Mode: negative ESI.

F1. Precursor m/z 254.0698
(117.0195, 5) "C4H5O4-",(124.0072, 41) "C2H6NO3S- taurine",(152.0017, 25) "C3H6NO4S-",(175.0242, 7) "C6H7O6- loss of C2H9NS",(254.0698, 1000) "precursor"
Annotation: [M-H]- of C8H17NO6S, probably CC(C)(CO)C(O)C(=O)NCCS(=O)(=O)O. Class: Fatty Acyls. Confidence 0.76. RT = 1.1 min Collision energy 30.
Chance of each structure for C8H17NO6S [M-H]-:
CC(C)(CO)C(O)C(=O)NCCS(=O)(=O)O (0.76)
something else (0.24)

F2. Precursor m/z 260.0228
(79.9573, 39),(80.9651, 13),(102.0560, 17),(116.0716, 10),(119.0500, 77) "C8H7O-",(128.0351, 77) "C5H6NO3-",(129.1033, 19),(130.0871, 96),(131.0903, 11),(163.0401, 18),(171.1498, 30),(180.0662, 487) "C9H10NO3- (*Oc1ccc(CC(N)C(=O)O)cc1)",(185.9986, 63) "C7H6O4S-•",(186.1242, 15),(197.1290, 13),(199.0066, 418) "C8H7O4S- loss of CH3NO2",(215.0015, 141) "C8H7O5S- loss of CH3NO",(215.1395, 89),(216.1431, 22),(230.1135, 10),(241.1189, 56),(242.0661, 10),(242.1205, 17),(242.9974, 25),(260.0228, 1000) "precursor"
Annotation: [M-H]- of C9H11NO6S, probably tyrosine O-sulfate, NC(Cc1ccc(OS(=O)(=O)O)cc1)C(=O)O. Confidence 0.75. RT = 1.1 min Collision energy 30.
Chance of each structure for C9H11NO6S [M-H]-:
tyrosine O-sulfate, NC(Cc1ccc(OS(=O)(=O)O)cc1)C(=O)O (0.75)
something else (0.25)

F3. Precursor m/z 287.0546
(112.9370, 25),(128.0354, 41) "C5H6NO3-",(129.0388, 32),(135.0309, 89) "C5H3N4O- (*n1cnc2c(=O)[nH]cnc21)",(157.9671, 38),(161.0101, 22),(189.0224, 21),(206.0127, 42) "C9H5ClN3O- loss of CH7NO3",(207.0158, 91),(208.0082, 20),(244.1662, 67),(251.0780, 1000) "C10H11N4O4- loss of HCl",(252.0810, 25)
Annotation: [M+Cl]- of C10H12N4O4, probably Deoxyinosine, O=c1[nH]cnc2c1ncn2C1CC(O)C(CO)O1. Class: Purine nucleosides. Confidence 0.86. RT = 1.1 min Collision energy 30.
Chance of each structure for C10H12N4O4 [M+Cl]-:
Deoxyinosine, O=c1[nH]cnc2c1ncn2C1CC(O)C(CO)O1 (0.86)
1-[4-hydroxy-5-(hydroxymethyl)oxolan-2-yl]-7H-purin-6-one, O=c1c2[nH]cnc2ncn1C1CC(O)C(CO)O1 (0.04)
something else (0.10)

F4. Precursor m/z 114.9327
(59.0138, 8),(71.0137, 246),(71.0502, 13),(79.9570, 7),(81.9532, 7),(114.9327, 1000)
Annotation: No confident formula. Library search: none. The spectrum may be mixed. RT = 1.1 min Collision energy 30.

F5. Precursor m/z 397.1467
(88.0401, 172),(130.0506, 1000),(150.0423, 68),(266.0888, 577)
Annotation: No confident formula. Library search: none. RT = 1.1 min Collision energy 30.

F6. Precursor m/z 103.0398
(59.0137, 1000) "C2H3O2- loss of C2H4O",(103.0398, 531) "precursor"
Annotation: The ion is C4H7O3-. This scan alone may not settle the call. Confidence 0.98. RT = 1.1 min Collision energy 30.

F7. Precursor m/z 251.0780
(135.0309, 659) "C5H3N4O- (*n1cnc2c(=O)[nH]cnc21)",(161.0465, 55) "C7H5N4O- loss of C3H6O3",(251.0778, 1000) "precursor"
Annotation: [M-H]- of C10H12N4O4, probably Deoxyinosine, O=c1[nH]cnc2c1ncn2C1CC(O)C(CO)O1. Class: Purine nucleosides. Confidence 0.75. RT = 1.1 min Collision energy 30.
Chance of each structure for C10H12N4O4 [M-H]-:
Deoxyinosine, O=c1[nH]cnc2c1ncn2C1CC(O)C(CO)O1 (0.75)
something else (0.25)

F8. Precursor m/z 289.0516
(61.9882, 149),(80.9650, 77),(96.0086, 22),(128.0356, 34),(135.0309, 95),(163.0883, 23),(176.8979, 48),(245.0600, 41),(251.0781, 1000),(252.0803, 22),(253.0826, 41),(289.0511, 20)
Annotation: The ion is C10H12ClN4O4-. The selected precursor is its M+2 isotope peak. Confidence 0.96. RT = 1.1 min Collision energy 30.

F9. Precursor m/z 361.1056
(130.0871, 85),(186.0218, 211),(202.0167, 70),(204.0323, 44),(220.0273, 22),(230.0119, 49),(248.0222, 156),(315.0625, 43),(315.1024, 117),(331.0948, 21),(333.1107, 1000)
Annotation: Neutral losses: CO to 333.1107. No confident formula. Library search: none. RT = 1.1 min Collision energy 30.

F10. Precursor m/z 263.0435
(64.0149, 57),(80.9651, 89),(92.0215, 57),(101.0245, 168) "C4H5O3-",(111.0197, 742) "C4H3N2O2-",(130.0871, 1000) "C6H12NO2-",(131.0907, 215),(137.0606, 71) "C8H9O2-",(138.0558, 135) "C7H8NO2-",(162.8936, 107),(163.8707, 57),(215.2738, 49),(227.0677, 95) "C9H11N2O5- loss of HCl",(233.9127, 57)
Annotation: Tentatively deoxyuridine, O=c1ccn(C2CC(O)C(CO)O2)c(=O)[nH]1 (C9H12N2O5, [M+Cl]-). Class: Pyrimidine nucleosides. Confidence 0.69. RT = 1.1 min Collision energy 30.
Chance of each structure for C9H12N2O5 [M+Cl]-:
deoxyuridine, O=c1ccn(C2CC(O)C(CO)O2)c(=O)[nH]1 (0.69)
O=c1ccn(C2COC(CO)C2O)c(=O)[nH]1 (0.04)
CC1OC(n2ccc(=O)[nH]c2=O)C(O)C1O (0.03)
something else (0.24)

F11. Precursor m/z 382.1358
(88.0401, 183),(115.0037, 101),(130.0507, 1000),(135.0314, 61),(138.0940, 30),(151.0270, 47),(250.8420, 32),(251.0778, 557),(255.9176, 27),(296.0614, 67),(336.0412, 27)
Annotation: No confident formula. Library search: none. RT = 1.1 min Collision energy 30.

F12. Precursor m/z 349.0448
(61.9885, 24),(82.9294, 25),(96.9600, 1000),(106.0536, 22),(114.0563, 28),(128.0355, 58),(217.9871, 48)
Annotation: Reads as inorganic or metal-containing ion. Confidence 0.80. RT = 1.1 min Collision energy 30.

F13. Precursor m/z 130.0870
(88.0402, 1000) "C3H6NO2- loss of C3H6",(130.0870, 341) "precursor"
Annotation: Ion C6H12NO2-, likely [M-H]- of C6H13NO2; structure open. Confidence 0.90. The spectrum may be mixed. RT = 1.1 min Collision energy 30.

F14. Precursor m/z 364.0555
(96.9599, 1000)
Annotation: Reads as inorganic or metal-containing ion. This scan alone may not settle the call. Confidence 0.78. RT = 1.1 min Collision energy 30.

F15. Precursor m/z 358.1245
(88.0402, 188) "C3H6NO2-",(96.9602, 53),(130.0507, 1000) "C5H8NO3-",(130.0869, 107) "C6H12NO2-",(260.0227, 85)
Annotation: Tentative composition C14H20N3O8-. This ion alone may not settle the call. Confidence 0.87. RT = 1.1 min Collision energy 30.

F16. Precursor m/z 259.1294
(82.0662, 17),(102.0559, 94) "C4H8NO2-",(119.0499, 23),(128.0351, 478) "C5H6NO3-",(129.1031, 102) "C6H13N2O-",(130.0871, 747) "C6H12NO2-",(146.0457, 51) "C5H8NO4-",(171.1498, 205) "C9H19N2O- loss of C2O4",(179.1191, 17),(180.0664, 122) "C9H10NO3- loss of C2H9NO2",(181.0612, 21),(185.9987, 19),(197.1290, 113) "C10H17N2O2- loss of CH2O3",(199.0066, 119),(215.0017, 42),(215.1396, 720) "C10H19N2O3- loss of CO2",(241.0869, 16),(241.1188, 443) "C11H17N2O4- loss of H2O",(259.1293, 1000) "precursor"
Annotation: [M-H]- of C11H20N2O5; a weak lead is Leu-Glu, CC(C)CC(N)C(=O)NC(CCC(=O)O)C(=O)O or something close to it. Class: Carboxylic acids and derivatives. Confidence 0.69. RT = 1.1 min Collision energy 30.
Chance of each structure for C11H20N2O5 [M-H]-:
Leu-Glu, CC(C)CC(N)C(=O)NC(CCC(=O)O)C(=O)O (0.10)
Isoleucylglutamate, CCC(C)C(N)C(=O)NC(CCC(=O)O)C(=O)O (0.07)
something else (0.83)

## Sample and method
Source: Mus musculus
Instrument: Thermo Orbitrap Exploris 120
Strain: C57BL/6J
Dose: 12 mg/kg
Material: ileal contents
Time: 8 weeks
Extract: 80% methanol-water
Treatment: sodium fluoride (gavage)
Dataset: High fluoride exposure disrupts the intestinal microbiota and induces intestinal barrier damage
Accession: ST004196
